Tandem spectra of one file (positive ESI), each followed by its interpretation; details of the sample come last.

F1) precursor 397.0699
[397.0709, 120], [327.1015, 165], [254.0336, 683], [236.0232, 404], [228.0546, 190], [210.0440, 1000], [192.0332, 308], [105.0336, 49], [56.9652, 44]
Candidate ion formulas, none certain: C16H17N2O8S+ (score 0.80, explains 85%). Top candidate: [M+H]+ of C16H16N2O8S. Assuming C16H17N2O8S+: peaks explained: 254.0336 C7H12NO7S+, 236.0232 C7H10NO6S+, 210.0440 C6H12NO5S+, 192.0332 C6H10NO4S+, 105.0336 C7H5O+. Eluted at 96 s.

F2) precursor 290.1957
[290.1959, 607] "C14H28NO5+ (precursor)", [130.0863, 73] "C6H12NO2+", [105.0336, 83] "C7H5O+", [87.0806, 1000] "C5H11O+", [85.0286, 117] "C4H5O2+", [60.0813, 92] "C3H10N+", [59.0497, 329] "C3H7O+"
The ion is C14H28NO5+. Likely class: Fatty Acyls. This scan alone may not settle the call. (p = 0.90). Eluted at 97 s.

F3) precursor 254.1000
[254.0997, 64] "C10H17NNaO5+ (precursor)", [236.0914, 42], [209.0964, 563], [208.0968, 459], [182.0812, 48] "C9H12NO3+ loss of CH5NaO2", [179.0708, 70] "C10H11O3+ loss of H6NNaO2", [178.0586, 44], [177.0547, 73] "C10H9O3+ loss of H8NNaO2", [166.0865, 131] "C9H12NO2+ loss of CH5NaO3", [165.0548, 96] "C9H9O3+ loss of CH8NNaO2", [137.0598, 282] "C8H9O2+", [136.0758, 1000] "C8H10NO+", [119.0492, 40] "C8H7O+", [105.0336, 324] "C7H5O+", [76.0396, 44] "C2H6NO2+"
Best ion formula, uncertain: C10H17NNaO5+. Another ion of the same compound would help confirm this. (p = 0.79). Eluted at 98 s.

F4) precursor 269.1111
[252.0870, 65], [206.0804, 58], [189.0526, 45], [147.0767, 92] "C5H11N2O3+", [140.0706, 294] "C7H10NO2+", [133.0577, 77], [132.0543, 129], [131.0535, 102], [130.0500, 1000] "C5H8NO3+", [129.0658, 156] "C5H9N2O2+", [123.0441, 813] "C7H7O2+", [105.0336, 56] "C7H5O+", [101.0711, 47] "C4H9N2O+", [95.0492, 888] "C6H7O+", [91.0544, 45] "C7H7+", [84.0446, 334] "C4H6NO+", [83.0606, 51] "C4H7N2+"
Best ion formula, uncertain: C10H18N2NaO5+. Another ion of the same compound would help confirm this. (p = 0.50). Eluted at 98 s.

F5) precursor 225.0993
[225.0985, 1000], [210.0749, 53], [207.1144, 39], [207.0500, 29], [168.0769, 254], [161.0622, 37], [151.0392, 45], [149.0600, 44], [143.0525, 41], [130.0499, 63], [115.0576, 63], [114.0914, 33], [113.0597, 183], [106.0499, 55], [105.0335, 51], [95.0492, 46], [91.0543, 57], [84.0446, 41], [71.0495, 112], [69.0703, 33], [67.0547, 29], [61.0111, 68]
Fragments with one fitting formula: 168.0769 C7H10N3O2+, 130.0499 C5H8NO3+, 114.0914 C6H12NO+, 106.0499 C3H8NO3+, 95.0492 C6H7O+, 91.0543 C7H7+, 84.0446 C4H6NO+, 71.0495 C4H7O+, 69.0703 C5H9+, 67.0547 C5H7+. Eluted at 98 s.

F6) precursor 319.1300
[319.1338, 289], [302.1003, 120], [301.1181, 125] "C16H17N2O4+ loss of H2O", [274.1188, 229], [266.0809, 185] "C16H12NO3+ loss of 2 H2O + NH3", [259.1072, 191] "C14H15N2O3+ loss of C2H4O2", [258.1125, 452] "C15H16NO3+ loss of CH3NO2", [238.0865, 500] "C15H12NO2+ loss of CH7NO3", [222.0916, 296] "C15H12NO+ loss of CH7NO4", [220.0761, 241] "C15H10NO+ loss of CH9NO4", [210.0914, 180] "C14H12NO+", [196.0759, 251] "C13H10NO+", [182.1177, 207] "C10H16NO2+", [158.0603, 134] "C10H8NO+", [151.0756, 192] "C9H11O2+", [143.0705, 1000] "C7H11O3+", [135.0806, 129] "C9H11O+", [127.0503, 249] "C5H7N2O2+", [122.0271, 202], [120.0809, 222] "C8H10N+", [105.0336, 335] "C7H5O+", [85.0286, 271] "C4H5O2+"
The ion is C16H19N2O5+. This scan alone may not settle the call. (p = 0.91). Eluted at 98 s.

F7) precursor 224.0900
[224.0936, 202], [206.1172, 298], [206.0815, 197], [178.0860, 136], [168.0770, 260], [163.0755, 251], [149.0599, 691] "C9H9O2+ loss of H6NNaO2", [148.0592, 199], [143.0527, 121], [131.0493, 232] "C9H7O+ loss of H8NNaO3", [121.0648, 182] "C8H9O+", [115.0578, 164], [113.0598, 527] "C6H9O2+", [106.0499, 1000] "C3H8NO3+", [105.0336, 195] "C7H5O+", [95.0492, 166] "C6H7O+", [91.0543, 731] "C7H7+", [88.0394, 298] "C3H6NO2+", [71.0495, 328] "C4H7O+", [67.0546, 90] "C5H7+", [61.0111, 176], [60.0449, 393] "C2H6NO+"
Best ion formula, uncertain: C9H15NNaO4+. Another ion of the same compound would help confirm this. (p = 0.62). Eluted at 99 s.

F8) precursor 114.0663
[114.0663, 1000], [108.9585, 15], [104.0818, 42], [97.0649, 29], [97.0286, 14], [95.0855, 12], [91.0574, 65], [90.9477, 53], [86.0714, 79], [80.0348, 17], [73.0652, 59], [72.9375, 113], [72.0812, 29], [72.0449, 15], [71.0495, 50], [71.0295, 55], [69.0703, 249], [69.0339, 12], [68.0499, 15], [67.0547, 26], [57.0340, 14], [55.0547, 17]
Best ion formula, uncertain: C4H8N3O+. This spectrum alone may not be enough to confirm it. Eluted at 99 s.

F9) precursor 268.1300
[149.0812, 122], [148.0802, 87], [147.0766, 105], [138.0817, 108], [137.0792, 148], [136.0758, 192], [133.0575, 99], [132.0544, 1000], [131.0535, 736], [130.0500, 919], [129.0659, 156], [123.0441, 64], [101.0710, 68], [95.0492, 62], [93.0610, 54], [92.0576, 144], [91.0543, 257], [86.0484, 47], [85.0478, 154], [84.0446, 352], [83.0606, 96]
Fragments with one fitting formula: 147.0766 C5H11N2O3+, 136.0758 C8H10NO+, 130.0500 C5H8NO3+, 129.0659 C5H9N2O2+, 123.0441 C7H7O2+, 101.0710 C4H9N2O+, 95.0492 C6H7O+, 91.0543 C7H7+, 84.0446 C4H6NO+, 83.0606 C4H7N2+. Eluted at 100 s.

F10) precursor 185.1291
[185.1287, 243] "C9H17N2O2+ (precursor)", [167.0703, 54], [153.0547, 49], [143.1180, 135] "C7H15N2O+ loss of C2H2O", [139.0755, 91] "C8H11O2+ loss of CH6N2", [126.0914, 1000] "C7H12NO+ loss of C2H5NO", [125.1074, 246] "C7H13N2+ loss of C2H4O2", [125.0598, 60] "C7H9O2+ loss of C2H8N2", [125.0421, 74], [121.0649, 77] "C8H9O+ loss of CH8N2O", [109.0649, 53] "C7H9O+ loss of C2H8N2O", [109.0286, 69], [105.0700, 87] "C8H9+ loss of CH8N2O2", [100.0758, 64] "C5H10NO+ loss of C4H7NO", [98.0602, 60] "C5H8NO+ loss of C4H9NO", [93.0700, 52] "C7H9+ loss of C2H8N2O2", [91.0544, 48] "C7H7+ loss of C2H10N2O2", [86.0966, 159] "C5H12N+ loss of C4H5NO2", [85.0285, 47] "C4H5O2+", [84.9599, 68], [83.0857, 85] "C6H11+", [60.0449, 59] "C2H6NO+"
Ion C9H17N2O2+, likely [M+H]+ of C9H16N2O2; structure open. (p = 0.78). Eluted at 100 s.
Structure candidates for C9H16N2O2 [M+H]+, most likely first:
  N-[3-(2-oxopyrrolidin-1-yl)propyl]acetamide, CC(=O)NCCCN1CCCC1=O (34%)
  something else (66%)

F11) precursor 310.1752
[265.1181, 171] "C13H17N2O4+ loss of C2H7N", [248.0915, 74], [247.1077, 45] "C13H15N2O3+ loss of C2H9NO", [147.0765, 124] "C5H11N2O3+", [136.0757, 144] "C8H10NO+", [130.0499, 1000] "C5H8NO3+", [129.0659, 153] "C5H9N2O2+", [91.0543, 71] "C7H7+", [84.0445, 119] "C4H6NO+"
Best ion formula, uncertain: C15H24N3O4+. Likely class: Carboxylic acids and derivatives. (p = 0.89). Eluted at 101 s.

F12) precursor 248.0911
[137.0793, 44], [136.0758, 305] "C8H10NO+", [130.0500, 1000] "C5H8NO3+", [129.0658, 72], [102.0550, 187] "C4H8NO2+", [91.0543, 352] "C7H7+", [84.0446, 566] "C4H6NO+"
Tentatively N-Phenylacetylglutamic acid, O=C(O)CCC(NC(=O)Cc1ccccc1)C(=O)O or a related isomer (C13H15NO5, [M+H-H2O]+). Likely class: Carboxylic acids and derivatives. (p = 0.63). Eluted at 101 s.
Structure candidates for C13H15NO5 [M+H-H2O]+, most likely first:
  N-Phenylacetylglutamic acid, O=C(O)CCC(NC(=O)Cc1ccccc1)C(=O)O (45%)
  something else (55%)

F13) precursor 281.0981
[281.0988, 128] "C10H13N6O4+ (precursor)", [162.0412, 642] "C6H4N5O+", [136.0619, 1000] "C5H6N5+", [120.0656, 91] "C4H10NO3+"
Tentatively 3-hydroxy-2-(7H-purin-6-ylcarbamoylamino)butanoic acid, CC(O)C(NC(=O)Nc1ncnc2nc[nH]c12)C(=O)O (C10H12N6O4, [M+H]+). (p = 0.66). Eluted at 101 s.
Structure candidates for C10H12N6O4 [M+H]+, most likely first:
  3-hydroxy-2-(7H-purin-6-ylcarbamoylamino)butanoic acid, CC(O)C(NC(=O)Nc1ncnc2nc[nH]c12)C(=O)O (66%)
  something else (34%)

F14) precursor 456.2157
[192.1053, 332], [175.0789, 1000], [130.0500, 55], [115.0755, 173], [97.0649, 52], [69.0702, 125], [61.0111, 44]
Candidate ion formulas, none certain: C21H34N3O6S+ (score 0.63, explains 97%). Top candidate: [M+H]+ of C21H33N3O6S. Assuming C21H34N3O6S+: main product ions: 192.1053 C8H18NO2S+, 175.0789 C8H15O2S+, 130.0500 C5H8NO3+, 115.0755 C6H11O2+, 97.0649 C6H9O+, 69.0702 C5H9+, 61.0111 C2H5S+. Eluted at 102 s.

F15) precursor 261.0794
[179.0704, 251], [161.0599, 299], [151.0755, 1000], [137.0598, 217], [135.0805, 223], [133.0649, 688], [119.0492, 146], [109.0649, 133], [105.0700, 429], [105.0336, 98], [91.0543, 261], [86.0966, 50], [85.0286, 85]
Candidate ion formulas, none certain: C11H17O5S+ (score 0.76, explains 90%). Top candidate: [M+H]+ of C11H16O5S. Assuming C11H17O5S+: peaks explained: 179.0704 C10H11O3+, 161.0599 C10H9O2+, 151.0755 C9H11O2+, 137.0598 C8H9O2+, 135.0805 C9H11O+, 133.0649 C9H9O+, 119.0492 C8H7O+, 109.0649 C7H9O+, 105.0700 C8H9+, 105.0336 C7H5O+, 91.0543 C7H7+, 85.0286 C4H5O2+. Eluted at 102 s.

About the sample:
Organism: Homo sapiens
MS platform: Q Exactive
Clinical group: healthy
Extract: methanol
Material: urine
Method: C18 positive ESI, Q Exactive
Title: Amerindians UrbanizationGradient
